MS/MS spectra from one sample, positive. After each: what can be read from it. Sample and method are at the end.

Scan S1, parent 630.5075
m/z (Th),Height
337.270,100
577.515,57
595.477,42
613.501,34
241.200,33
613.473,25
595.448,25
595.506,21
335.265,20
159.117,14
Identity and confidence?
Ion formula C39H68NO5+; adduct and structure open. Elutes at 624 s.

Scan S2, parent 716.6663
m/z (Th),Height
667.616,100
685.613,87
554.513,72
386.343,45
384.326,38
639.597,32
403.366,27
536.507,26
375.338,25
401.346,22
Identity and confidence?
Tentative formulas, best first: C45H86N3O3+, score 0.49. Elutes at 626 s.

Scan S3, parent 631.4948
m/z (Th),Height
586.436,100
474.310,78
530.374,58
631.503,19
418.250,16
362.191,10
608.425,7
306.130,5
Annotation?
Ion formula probably C37H68NaO6+. Another ion of the same compound would help confirm this. Some main peaks are unassigned, so the spectrum may be mixed. Elutes at 627 s.

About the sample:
Source given for the study: unidentified soil organisms
Instrument: TripleTOF 5600
Method: positive mode, TripleTOF 5600
Material: soil
Project: Nitrogen deposition soil samples
